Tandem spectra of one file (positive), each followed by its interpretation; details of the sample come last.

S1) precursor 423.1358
strong (>30%): 387.1116 [C23H17NO5+•] 405.1227 423.1352 [precursor]
medium (5-30%): 83.0494 [C5H7O+] 110.0600 [C6H8NO+] 124.0753 [C7H10NO+] 135.0438 [C8H7O2+] 148.0760 159.0809 197.0964 211.1119 [C15H15O+] 220.0975 239.1069 241.0892 243.1014 [C15H15O3+ (C8H5FN2O2 lost)] 253.1214 [C17H17O2+ (C6H3FN2O3 lost)] 271.1003 299.0941 313.1084 331.1218 341.1051 345.1040 [C21H14FN2O2+ (C2H6O3 lost)] 345.1438 359.1179 [C22H16FN2O2+ (CH2O2 + H2O lost)] 360.1510 363.1177 363.1588 377.1310 [C22H18FN2O3+ (CH2O2 lost)] 377.1756 387.1580 391.1091 [C22H16FN2O4+ (CH4O lost)] 391.1547 405.0822 405.1772 406.1148 406.1596
-> Tentative composition C23H20FN2O5+. A better scan would help confirm this. Confidence 0.68. It comes off at 2.3 min.

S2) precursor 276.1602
strong (>30%): 276.1601 [precursor]
weak (<5%): 108.0809 [C7H10N+ (C9H12O3 lost)] 136.0755 [C8H10NO+ (C8H12O2 lost)] 139.0866 152.0712 [C8H10NO2+ (C8H12O lost)] 170.0967 [C12H12N+ (C4H10O3 lost)] 176.1066 [C11H14NO+ (C5H8O2 lost)] 184.1109 188.1065 [C12H14NO+ (C4H8O2 lost)] 202.0866 [C12H12NO2+ (C4H10O lost)] 202.1228 [C13H16NO+ (C3H6O2 lost)] 214.1229 [C14H16NO+ (C2H6O2 lost)] 214.1595 [C15H20N+ (CH2O3 lost)] 216.1023 [C13H14NO2+ (C3H8O lost)] 216.1391 [C14H18NO+ (C2H4O2 lost)] 230.1182 [C14H16NO2+ (C2H6O lost)] 230.1331 230.1543 [C15H20NO+ (CH2O2 lost)] 231.1133 232.1329 [C14H18NO2+ (C2H4O lost)] 240.1379 [C16H18NO+ (2 H2O lost)] 248.1273 [C14H18NO3+ (C2H4 lost)] 258.1203 258.1475 259.1079
-> Ion formula C16H22NO3+; adduct and structure open. Confidence 1.00. It comes off at 2.4 min.
Ranked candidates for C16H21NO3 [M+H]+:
11% O=C1CC2=C(CCCN3CCC4=CCC(O)CC423)CO1
5% Annotine, CC12CC34C5CCCN3CC=CC4(O)C1CC5OC2=O
5% Annotinine, CC1CC23C4CCCN2CC2OC2C13C1CC4OC1=O
79% other

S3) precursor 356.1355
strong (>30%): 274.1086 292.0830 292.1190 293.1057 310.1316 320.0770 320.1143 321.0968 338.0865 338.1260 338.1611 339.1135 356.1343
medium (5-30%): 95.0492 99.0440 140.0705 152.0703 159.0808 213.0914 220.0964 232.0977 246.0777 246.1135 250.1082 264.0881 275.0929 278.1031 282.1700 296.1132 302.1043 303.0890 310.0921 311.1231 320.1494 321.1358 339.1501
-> Mass differences fit H2O to 338.1260, 2 H2O to 320.1143, 3 H2O to 302.1043, CH2O2 + H2O to 292.1190. Small ions: 152.0703 C8H10NO2+, 140.0705 C7H10NO2+, 99.0440 C5H7O2+, 95.0492 C6H7O+. Formula: undetermined. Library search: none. It comes off at 2.2 min.

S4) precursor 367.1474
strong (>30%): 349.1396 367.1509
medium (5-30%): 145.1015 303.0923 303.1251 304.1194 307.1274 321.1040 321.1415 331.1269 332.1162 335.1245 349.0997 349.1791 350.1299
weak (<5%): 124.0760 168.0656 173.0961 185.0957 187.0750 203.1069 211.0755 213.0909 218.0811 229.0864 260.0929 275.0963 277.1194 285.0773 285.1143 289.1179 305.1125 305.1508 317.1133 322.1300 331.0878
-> Mass differences fit 2 H2O to 331.1269, CH2O2 to 321.1415, C2H4O2 to 307.1274. Small ions: 168.0656 C8H10NO3+, 145.1015 C11H13+, 124.0760 C7H10NO+. Formula: undetermined. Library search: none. It comes off at 2.3 min.

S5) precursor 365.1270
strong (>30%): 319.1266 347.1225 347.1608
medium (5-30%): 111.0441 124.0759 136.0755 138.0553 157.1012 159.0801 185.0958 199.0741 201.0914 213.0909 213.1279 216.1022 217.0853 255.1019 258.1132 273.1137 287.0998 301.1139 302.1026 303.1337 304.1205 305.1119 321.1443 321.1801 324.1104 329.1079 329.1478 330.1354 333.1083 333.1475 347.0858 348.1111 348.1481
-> Small ions: 157.1012 C12H13+, 138.0553 C7H8NO2+, 136.0755 C8H10NO+, 124.0759 C7H10NO+, 111.0441 C6H7O2+. Formula: undetermined. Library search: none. It comes off at 2.3 min.

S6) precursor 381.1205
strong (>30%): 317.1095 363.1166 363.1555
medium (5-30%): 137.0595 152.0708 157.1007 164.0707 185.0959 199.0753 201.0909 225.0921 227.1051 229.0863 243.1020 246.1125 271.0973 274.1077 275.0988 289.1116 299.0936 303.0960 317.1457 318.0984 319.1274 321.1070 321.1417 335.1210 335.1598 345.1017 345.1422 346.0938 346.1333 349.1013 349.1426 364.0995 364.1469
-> Small ions: 157.1007 C12H13+, 152.0708 C8H10NO2+. Formula: undetermined. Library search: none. It comes off at 2.2 min.

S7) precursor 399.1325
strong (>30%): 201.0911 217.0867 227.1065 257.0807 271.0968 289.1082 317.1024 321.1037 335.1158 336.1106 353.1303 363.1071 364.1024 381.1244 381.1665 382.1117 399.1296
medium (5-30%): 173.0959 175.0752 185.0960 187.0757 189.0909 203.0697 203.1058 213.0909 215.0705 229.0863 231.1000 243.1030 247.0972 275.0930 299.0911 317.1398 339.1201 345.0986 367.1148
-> Mass differences fit CH2O2 + H2O to 335.1158. Formula: undetermined. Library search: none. It comes off at 2.4 min.

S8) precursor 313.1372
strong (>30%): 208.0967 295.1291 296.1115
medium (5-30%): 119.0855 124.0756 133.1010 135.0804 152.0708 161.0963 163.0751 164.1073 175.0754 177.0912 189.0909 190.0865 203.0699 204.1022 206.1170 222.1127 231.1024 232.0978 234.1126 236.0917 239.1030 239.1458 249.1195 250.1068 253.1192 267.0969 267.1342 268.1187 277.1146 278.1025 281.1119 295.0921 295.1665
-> Mass differences fit NH3 to 296.1115, CH4O to 281.1119. Small ions: 135.0804 C9H11O+, 133.1010 C10H13+, 124.0756 C7H10NO+, 119.0855 C9H11+. Formula: undetermined. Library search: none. It comes off at 2.2 min.

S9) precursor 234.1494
strong (>30%): 234.1477 [precursor]
weak (<5%): 86.0598 [C4H8NO+ (C10H12O lost)] 97.0644 [C6H9O+ (C8H11NO lost)] 100.0756 [C5H10NO+ (C9H10O lost)] 102.0909 [C5H12NO+ (C9H8O lost)] 110.0597 [C6H8NO+ (C8H12O lost)] 111.0434 [C6H7O2+ (C8H13N lost)] 113.0592 [C6H9O2+ (C8H11N lost)] 115.0755 [C6H11O2+ (C8H9N lost)] 124.0750 [C7H10NO+ (C7H10O lost)] 125.0590 [C7H9O2+ (C7H11N lost)] 126.0909 [C7H12NO+ (C7H8O lost)] 128.0701 [C6H10NO2+ (C8H10 lost)] 146.1167 [C7H16NO2+ (C7H4 lost)] 158.0590 160.0757 [C10H10NO+ (C4H10O lost)] 160.1109 172.1107 174.0902 174.1273 [C12H16N+ (C2H4O2 lost)] 176.1065 [C11H14NO+ (C3H6O lost)] 178.0852 184.0959 188.0693 188.1054 188.1424 [C13H18N+ (CH2O2 lost)] 190.1223 [C12H16NO+ (C2H4O lost)] 192.1009 206.0424 206.0813 206.1170 [C12H16NO2+ (C2H4 lost)] 216.0633 216.0998 216.1375 [C14H18NO+ (H2O lost)] 217.0973 217.1338
-> Tentative composition C14H20NO2+. Confidence 0.66. It comes off at 2.3 min.

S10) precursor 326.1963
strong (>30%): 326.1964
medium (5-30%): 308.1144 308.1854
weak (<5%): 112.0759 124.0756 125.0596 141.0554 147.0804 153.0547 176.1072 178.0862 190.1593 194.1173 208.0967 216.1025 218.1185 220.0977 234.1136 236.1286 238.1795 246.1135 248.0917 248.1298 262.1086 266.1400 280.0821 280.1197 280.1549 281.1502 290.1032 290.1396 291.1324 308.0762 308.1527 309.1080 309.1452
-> Reads as calcium adduct ion (CaC11H32N3O5+). Confidence 0.65. It comes off at 2.4 min.

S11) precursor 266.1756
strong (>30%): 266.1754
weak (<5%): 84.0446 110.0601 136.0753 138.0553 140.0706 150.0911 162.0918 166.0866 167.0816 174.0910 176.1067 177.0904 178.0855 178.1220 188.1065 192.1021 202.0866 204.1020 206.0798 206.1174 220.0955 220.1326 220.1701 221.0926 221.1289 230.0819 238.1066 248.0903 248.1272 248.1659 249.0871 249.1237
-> Ion formula C15H24NO3+; adduct and structure open. It comes off at 2.2 min.

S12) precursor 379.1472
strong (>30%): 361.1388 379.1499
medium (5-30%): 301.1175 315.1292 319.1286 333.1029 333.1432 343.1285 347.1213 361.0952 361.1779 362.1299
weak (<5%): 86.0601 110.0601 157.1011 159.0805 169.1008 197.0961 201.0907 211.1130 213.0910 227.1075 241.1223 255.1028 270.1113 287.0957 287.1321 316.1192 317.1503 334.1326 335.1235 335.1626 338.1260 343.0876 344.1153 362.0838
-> Mass differences fit CH4O to 347.1213. Small ions: 169.1008 C13H13+, 157.1011 C12H13+, 110.0601 C6H8NO+, 86.0601 C4H8NO+. Formula: undetermined. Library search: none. It comes off at 2.3 min.

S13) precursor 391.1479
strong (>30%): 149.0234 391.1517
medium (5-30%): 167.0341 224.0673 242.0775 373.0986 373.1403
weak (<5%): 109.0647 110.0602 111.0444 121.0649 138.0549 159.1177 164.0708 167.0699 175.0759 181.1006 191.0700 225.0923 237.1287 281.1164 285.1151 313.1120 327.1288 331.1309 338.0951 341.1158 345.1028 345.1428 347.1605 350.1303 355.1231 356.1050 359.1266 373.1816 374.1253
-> Formula: undetermined. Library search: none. It comes off at 2.3 min.

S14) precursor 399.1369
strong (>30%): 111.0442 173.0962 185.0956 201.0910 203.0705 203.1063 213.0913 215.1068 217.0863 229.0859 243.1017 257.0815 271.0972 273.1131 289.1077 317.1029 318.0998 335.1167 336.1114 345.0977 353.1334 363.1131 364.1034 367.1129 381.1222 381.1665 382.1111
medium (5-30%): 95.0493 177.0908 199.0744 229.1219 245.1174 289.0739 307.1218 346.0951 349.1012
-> Reads as calcium adduct ion (CaC17H29NO5S+). Confidence 0.50. It comes off at 2.4 min.

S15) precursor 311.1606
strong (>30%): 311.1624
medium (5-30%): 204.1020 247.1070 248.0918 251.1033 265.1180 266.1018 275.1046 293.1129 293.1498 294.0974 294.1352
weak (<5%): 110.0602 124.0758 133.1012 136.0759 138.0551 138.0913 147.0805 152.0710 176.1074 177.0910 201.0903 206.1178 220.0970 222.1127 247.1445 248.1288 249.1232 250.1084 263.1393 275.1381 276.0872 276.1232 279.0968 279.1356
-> Mass differences fit NH3 to 294.1352, H2O to 293.1498, C2H7N to 266.1018, C2H6O to 265.1180. Small ions: 152.0710 C8H10NO2+, 138.0913 C8H12NO+, 138.0551 C7H8NO2+, 136.0759 C8H10NO+, 133.1012 C10H13+, 124.0758 C7H10NO+, 110.0602 C6H8NO+. Formula: undetermined. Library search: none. It comes off at 2.2 min.

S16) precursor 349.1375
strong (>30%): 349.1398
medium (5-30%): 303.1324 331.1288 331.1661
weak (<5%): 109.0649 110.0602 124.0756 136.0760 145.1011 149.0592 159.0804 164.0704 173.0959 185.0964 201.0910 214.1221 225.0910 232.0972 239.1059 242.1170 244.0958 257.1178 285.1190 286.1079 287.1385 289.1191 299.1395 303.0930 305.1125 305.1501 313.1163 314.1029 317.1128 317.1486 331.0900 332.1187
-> Mass differences fit CH2O2 to 303.1324. Small ions: 145.1011 C11H13+, 136.0760 C8H10NO+, 124.0756 C7H10NO+, 110.0602 C6H8NO+, 109.0649 C7H9O+. Formula: undetermined. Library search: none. It comes off at 2.3 min.

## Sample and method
Source given for the study: environmental samples
Mass spectrometer: Q Exactive
Study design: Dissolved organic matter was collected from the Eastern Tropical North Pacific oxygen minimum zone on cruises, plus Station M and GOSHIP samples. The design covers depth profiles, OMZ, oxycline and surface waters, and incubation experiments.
Sample metadata: material: dissolved organic matter from seawater (PPL extract); setting: Station M; method: C18 reverse phase, Q Exactive, positive ESI; extract: solid phase extraction (PPL), methanol
Project: Lab ETNP 2017 and 2018
Accession: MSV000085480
